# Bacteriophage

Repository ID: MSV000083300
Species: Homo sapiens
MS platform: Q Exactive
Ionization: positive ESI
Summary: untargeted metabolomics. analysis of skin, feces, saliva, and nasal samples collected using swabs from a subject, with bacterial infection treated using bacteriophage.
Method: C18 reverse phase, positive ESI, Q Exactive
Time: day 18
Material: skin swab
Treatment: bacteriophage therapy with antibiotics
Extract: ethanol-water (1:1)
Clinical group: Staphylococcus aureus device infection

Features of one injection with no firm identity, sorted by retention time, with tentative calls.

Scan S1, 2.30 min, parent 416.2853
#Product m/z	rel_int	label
87.044	4
89.060	100	C4H9O2+
133.086	76	C6H13O3+
177.112	28	C8H17O4+
221.139	4	C10H21O5+
283.175	5	C12H27O7+
327.202	3
371.228	39	C16H35O9+ (C2H7N lost)
416.286	7	C18H42NO9+ precursor
Assignment: Likely formula C18H38O9 ([M+NH4]+, ion C18H42NO9+). Likely class: Organooxygen compounds.
Chance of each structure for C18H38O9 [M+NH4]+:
3,6,9,12,15,18,21,24-octaoxahexacosan-1-ol, CCOCCOCCOCCOCCOCCOCCOCCOCCO, p=41%
not listed, p=59%

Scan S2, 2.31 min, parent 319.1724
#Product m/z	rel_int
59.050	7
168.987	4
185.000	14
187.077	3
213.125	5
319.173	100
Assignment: Ion formula probably C13H28NaO7+. Another ion of the same compound would help confirm this.

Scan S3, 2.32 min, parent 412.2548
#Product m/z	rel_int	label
86.060	91	C4H8NO+
87.044	33	C4H7O2+
89.060	36	C4H9O2+
112.076	22	C6H10NO+
133.087	8	C6H13O3+
158.143	6
222.899	6
224.990	6
298.280	7
354.193	6
412.254	100	C18H38NO9+ precursor
Assignment: Ion formula probably C18H38NO9+. Another ion of the same compound would help confirm this.

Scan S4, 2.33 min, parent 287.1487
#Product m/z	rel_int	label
79.054	2
85.040	15
87.114	2
107.049	26	C7H7O+
135.080	14	C9H11O+
137.061	3
141.091	3
163.076	53
167.070	100	C9H11O3+
180.077	2
193.086	6	C11H13O3+ (C3H10O3 lost)
195.102	36	C11H15O3+ (C3H8O3 lost)
211.097	5	C11H15O4+ (C3H8O2 lost)
213.112	36	C11H17O4+ (C3H6O2 lost)
Assignment: [M+H]+ of C14H22O6; best candidate, uncertain: COc1cc(CCCO)cc(OC)c1OC(CO)CO. Likely class: Benzene and substituted derivatives.
Chance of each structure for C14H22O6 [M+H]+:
COc1cc(CCCO)cc(OC)c1OC(CO)CO, p=67%
not listed, p=33%

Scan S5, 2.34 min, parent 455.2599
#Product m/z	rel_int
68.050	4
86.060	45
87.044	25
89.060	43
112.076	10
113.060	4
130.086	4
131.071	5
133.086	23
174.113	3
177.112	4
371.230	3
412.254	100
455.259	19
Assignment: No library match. Formula candidates: C19H39N2O10+ (95% of fragment height). Precursor loses HNCO to 412.254. By mass alone: 133.086 C6H13O3+, 131.071 C6H11O3+, 112.076 C6H10NO+, 89.060 C4H9O2+, 87.044 C4H7O2+, 86.060 C4H8NO+. Commonly read as 133.086 (polyethylene glycol unit), 89.060 (polyethylene glycol unit), though other structures fit.

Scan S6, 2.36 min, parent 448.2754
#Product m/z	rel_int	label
73.029	4	C3H5O2+
73.065	3
87.044	100	C4H7O2+
89.060	21	C4H9O2+
95.049	5	C6H7O+
113.060	13	C6H9O2+
117.091	3
131.070	15	C6H11O3+
133.086	10	C6H13O3+
157.087	4
175.097	4	C8H15O4+
177.113	3
219.123	4	C10H19O5+
395.229	3
Assignment: Ion formula probably C18H42NO11+.

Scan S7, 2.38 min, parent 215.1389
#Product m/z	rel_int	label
56.050	4	C3H6N+
61.040	37
67.055	7	C5H7+
70.029	5	C3H4NO+
71.013	11	C3H3O2+
71.050	4	C4H7O+
85.040	15	C3H5N2O+
95.086	26	C7H11+
99.044	6	C5H7O2+
109.101	10	C8H13+
126.128	6	C8H16N+ (C2H3NO3 lost)
154.123	23	C9H16NO+ (CH3NO2 lost)
155.107	77	C9H15O2+ (CH4N2O lost)
215.139	100	C10H19N2O3+ precursor
Assignment: [M+H]+ of C10H18N2O3; best candidate, uncertain: Dethiobiotin, CC1NC(=O)NC1CCCCCC(=O)O.
Chance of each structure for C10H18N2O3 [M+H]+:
Dethiobiotin, CC1NC(=O)NC1CCCCCC(=O)O, p=59%
not listed, p=41%

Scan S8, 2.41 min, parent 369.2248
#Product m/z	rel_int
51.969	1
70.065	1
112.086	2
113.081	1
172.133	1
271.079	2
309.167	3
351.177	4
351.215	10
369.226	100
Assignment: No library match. No formula scored well. Precursor loses H2O to 351.215. By mass alone: 172.133 C9H18NO2+, 70.065 C4H8N+.

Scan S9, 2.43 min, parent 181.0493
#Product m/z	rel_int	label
56.965	7
57.034	4	C3H5O+
65.039	8	C5H5+
67.055	4	C5H7+
85.029	6	C4H5O2+ (C5H4O2 lost)
93.070	5	C7H9+ (C2O4 lost)
97.065	5	C6H9O+ (C3O3 lost)
107.086	5
111.044	4	C6H7O2+ (C3H2O2 lost)
121.101	12
125.060	4	C7H9O2+ (C2O2 lost)
163.112	4
171.065	21
181.050	100	C9H9O4+ precursor
Assignment: [M+H-H2O]+ of C9H10O5; best candidate, uncertain: Syringic acid, COc1cc(C(=O)O)cc(OC)c1O.
Chance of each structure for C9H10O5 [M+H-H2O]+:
Syringic acid, COc1cc(C(=O)O)cc(OC)c1O, p=56%
3-Hydroxy-4,5-dimethoxybenzoic acid, COc1cc(C(=O)O)cc(O)c1OC, p=5%
not listed, p=39%

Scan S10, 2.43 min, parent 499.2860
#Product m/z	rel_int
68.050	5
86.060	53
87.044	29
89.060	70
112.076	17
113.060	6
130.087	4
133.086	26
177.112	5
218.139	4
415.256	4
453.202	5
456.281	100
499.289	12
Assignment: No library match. Formula candidates: C21H43N2O11+ (94% of fragment height). Precursor loses HNCO to 456.281. By mass alone: 133.086 C6H13O3+, 113.060 C6H9O2+, 112.076 C6H10NO+, 89.060 C4H9O2+, 87.044 C4H7O2+, 86.060 C4H8NO+, 68.050 C4H6N+. Commonly read as 133.086 (polyethylene glycol unit), 89.060 (polyethylene glycol unit), though other structures fit.

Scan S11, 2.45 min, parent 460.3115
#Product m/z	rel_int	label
87.044	7	C4H7O2+
89.060	100	C4H9O2+
131.070	3
133.086	76	C6H13O3+
177.112	25	C8H17O4+
221.138	5	C10H21O5+
283.176	3
327.202	3
371.229	2
415.254	25	C18H39O10+ (C2H7N lost)
460.311	7	C20H46NO10+ precursor
Assignment: [M+NH4]+ of C20H42O10; best candidate, uncertain: PEG-10EO, CCOCCOCCOCCOCCOCCOCCOCCOCCOCCO. Likely class: Organooxygen compounds.
Chance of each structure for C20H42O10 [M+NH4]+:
PEG-10EO, CCOCCOCCOCCOCCOCCOCCOCCOCCOCCO, p=55%
not listed, p=45%

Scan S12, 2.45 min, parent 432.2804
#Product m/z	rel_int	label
87.044	5	C4H7O2+
89.060	100	C4H9O2+ (piece *CCOCCO)
133.086	59	C6H13O3+ (piece *CCOCCOCCO)
177.112	16	C8H17O4+ (piece *CCOCCOCCOCCO)
221.139	2
415.254	10	C18H39O10+ (NH3 lost)
Assignment: [M+NH4]+ of C18H38O10, probably Nonaethylene glycol, OCCOCCOCCOCCOCCOCCOCCOCCOCCO. Likely class: Organooxygen compounds.
Chance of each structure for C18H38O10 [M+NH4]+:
Nonaethylene glycol, OCCOCCOCCOCCOCCOCCOCCOCCOCCO, p=88%
not listed, p=12%

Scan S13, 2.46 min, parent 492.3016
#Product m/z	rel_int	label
59.050	4	C3H7O+
69.034	3
73.029	4	C3H5O2+
73.065	4
85.029	2
87.044	100	C4H7O2+
89.060	29	C4H9O2+
95.049	5	C6H7O+
113.060	18	C6H9O2+
117.091	5	C6H13O2+
131.070	13	C6H11O3+
133.086	15	C6H13O3+
157.086	2
175.096	5	C8H15O4+
Assignment: Tentatively OCCOCCOCCOCCOCCOOCCOCCOCCOCCOCCO or a related isomer (C20H42O12, [M+NH4]+). Likely class: Organooxygen compounds.
Chance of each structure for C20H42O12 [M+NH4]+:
OCCOCCOCCOCCOCCOOCCOCCOCCOCCOCCO, p=20%
not listed, p=80%

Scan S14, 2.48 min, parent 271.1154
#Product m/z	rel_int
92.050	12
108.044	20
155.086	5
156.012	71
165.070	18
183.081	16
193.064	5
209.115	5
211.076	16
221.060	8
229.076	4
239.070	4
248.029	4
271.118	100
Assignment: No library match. No formula scored well. By mass alone: 155.086 C12H11+, 108.044 C6H6NO+, 92.050 C6H6N+.

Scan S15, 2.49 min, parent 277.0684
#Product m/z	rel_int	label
129.052	78	C4H10NaO3+
259.094	2
277.069	100	C12H14NaO6+ precursor
Assignment: [M+Na]+ of C12H14O6; best candidate, uncertain: 2-[2-(2-hydroxyethoxy)ethoxycarbonyl]benzoic acid, O=C(O)c1ccccc1C(=O)OCCOCCO. Likely class: Benzene and substituted derivatives.
Chance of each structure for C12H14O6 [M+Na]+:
2-[2-(2-hydroxyethoxy)ethoxycarbonyl]benzoic acid, O=C(O)c1ccccc1C(=O)OCCOCCO, p=56%
not listed, p=44%
